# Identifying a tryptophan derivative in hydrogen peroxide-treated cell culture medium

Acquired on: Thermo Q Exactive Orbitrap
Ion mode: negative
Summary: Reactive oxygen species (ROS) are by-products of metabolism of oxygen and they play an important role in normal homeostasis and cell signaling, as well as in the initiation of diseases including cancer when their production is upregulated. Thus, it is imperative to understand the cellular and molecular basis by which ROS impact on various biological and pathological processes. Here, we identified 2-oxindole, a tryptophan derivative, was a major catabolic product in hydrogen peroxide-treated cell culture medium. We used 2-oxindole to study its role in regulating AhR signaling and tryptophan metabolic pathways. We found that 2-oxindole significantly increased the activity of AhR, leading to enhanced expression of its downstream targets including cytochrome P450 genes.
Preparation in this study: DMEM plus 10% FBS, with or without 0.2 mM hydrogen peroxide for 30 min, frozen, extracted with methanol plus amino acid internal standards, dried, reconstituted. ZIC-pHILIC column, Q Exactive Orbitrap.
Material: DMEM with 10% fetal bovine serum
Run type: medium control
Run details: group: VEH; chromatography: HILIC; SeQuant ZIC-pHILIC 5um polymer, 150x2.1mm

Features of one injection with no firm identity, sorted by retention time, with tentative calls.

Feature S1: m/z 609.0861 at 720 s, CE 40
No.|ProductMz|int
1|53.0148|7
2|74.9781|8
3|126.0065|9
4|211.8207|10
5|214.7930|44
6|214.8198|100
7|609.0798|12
Reads as inorganic or metal-containing ion.

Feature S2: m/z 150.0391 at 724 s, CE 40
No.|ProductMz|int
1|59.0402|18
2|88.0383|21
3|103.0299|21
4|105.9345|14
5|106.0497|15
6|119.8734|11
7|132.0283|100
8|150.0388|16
Losses from the precursor: H2O to 132.0283, CO2 to 106.0497.

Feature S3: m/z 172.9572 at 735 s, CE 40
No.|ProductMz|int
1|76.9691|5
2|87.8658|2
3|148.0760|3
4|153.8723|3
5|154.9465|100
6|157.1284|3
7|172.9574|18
Reads as inorganic or metal-containing ion.

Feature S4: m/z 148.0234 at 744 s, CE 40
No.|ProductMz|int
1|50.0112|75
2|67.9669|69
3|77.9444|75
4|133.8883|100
Reads as inorganic or metal-containing ion.

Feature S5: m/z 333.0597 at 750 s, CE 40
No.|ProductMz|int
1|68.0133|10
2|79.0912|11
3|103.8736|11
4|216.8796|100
Reads as inorganic or metal-containing ion.

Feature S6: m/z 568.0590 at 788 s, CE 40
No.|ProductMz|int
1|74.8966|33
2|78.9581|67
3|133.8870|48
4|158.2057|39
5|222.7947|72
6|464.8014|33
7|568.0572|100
Reads as inorganic or metal-containing ion.

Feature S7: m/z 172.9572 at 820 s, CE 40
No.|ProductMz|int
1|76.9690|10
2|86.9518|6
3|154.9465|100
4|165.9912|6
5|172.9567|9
Reads as inorganic or metal-containing ion.

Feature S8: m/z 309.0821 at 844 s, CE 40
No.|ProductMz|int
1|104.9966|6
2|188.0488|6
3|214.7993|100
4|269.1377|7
Reads as multiply charged ion. Another ion of the same compound would help confirm this.

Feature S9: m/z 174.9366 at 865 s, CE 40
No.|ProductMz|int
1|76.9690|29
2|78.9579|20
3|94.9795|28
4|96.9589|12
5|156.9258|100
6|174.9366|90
Reads as inorganic or metal-containing ion.

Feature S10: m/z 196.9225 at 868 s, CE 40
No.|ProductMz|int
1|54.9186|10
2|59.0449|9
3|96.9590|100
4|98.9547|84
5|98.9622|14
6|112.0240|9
Reads as inorganic or metal-containing ion.

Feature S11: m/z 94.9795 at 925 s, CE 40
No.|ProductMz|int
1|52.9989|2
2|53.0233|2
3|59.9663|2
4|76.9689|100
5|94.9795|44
Reads as inorganic or metal-containing ion.

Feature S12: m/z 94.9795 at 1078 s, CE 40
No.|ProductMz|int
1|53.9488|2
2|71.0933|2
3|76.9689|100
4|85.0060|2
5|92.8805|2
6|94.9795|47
Reads as inorganic or metal-containing ion.

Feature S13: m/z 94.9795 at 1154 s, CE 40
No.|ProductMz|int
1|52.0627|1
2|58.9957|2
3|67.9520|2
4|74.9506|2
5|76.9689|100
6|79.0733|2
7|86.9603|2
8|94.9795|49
Reads as inorganic or metal-containing ion.

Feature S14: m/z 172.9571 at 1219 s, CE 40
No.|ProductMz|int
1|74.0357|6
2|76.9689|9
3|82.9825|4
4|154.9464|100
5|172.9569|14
Reads as inorganic or metal-containing ion.

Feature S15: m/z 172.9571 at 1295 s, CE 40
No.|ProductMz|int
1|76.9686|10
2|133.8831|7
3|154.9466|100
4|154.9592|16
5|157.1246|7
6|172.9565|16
Reads as inorganic or metal-containing ion.

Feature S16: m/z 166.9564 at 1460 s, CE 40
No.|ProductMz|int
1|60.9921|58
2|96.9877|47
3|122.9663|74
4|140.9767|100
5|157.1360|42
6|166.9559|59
Reads as inorganic or metal-containing ion.

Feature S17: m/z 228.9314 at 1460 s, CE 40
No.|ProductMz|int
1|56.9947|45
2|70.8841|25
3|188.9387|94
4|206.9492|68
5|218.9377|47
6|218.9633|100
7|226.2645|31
Reads as inorganic or metal-containing ion.

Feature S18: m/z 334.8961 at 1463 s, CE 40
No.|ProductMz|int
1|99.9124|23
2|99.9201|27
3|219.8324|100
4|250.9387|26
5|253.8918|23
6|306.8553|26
Reads as inorganic or metal-containing ion.

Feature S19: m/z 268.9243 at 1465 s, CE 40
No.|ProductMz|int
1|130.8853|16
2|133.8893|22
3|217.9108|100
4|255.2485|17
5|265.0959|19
Reads as inorganic or metal-containing ion.

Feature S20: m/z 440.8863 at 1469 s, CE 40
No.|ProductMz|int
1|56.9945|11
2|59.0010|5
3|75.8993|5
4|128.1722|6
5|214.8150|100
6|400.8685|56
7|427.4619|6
Reads as inorganic or metal-containing ion. The spectrum may be mixed.

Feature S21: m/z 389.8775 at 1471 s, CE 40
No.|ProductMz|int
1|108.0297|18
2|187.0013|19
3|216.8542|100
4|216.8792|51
Reads as inorganic or metal-containing ion.

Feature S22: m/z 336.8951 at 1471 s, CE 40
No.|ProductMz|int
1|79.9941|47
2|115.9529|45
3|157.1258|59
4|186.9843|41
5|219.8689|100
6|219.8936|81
Reads as inorganic or metal-containing ion.
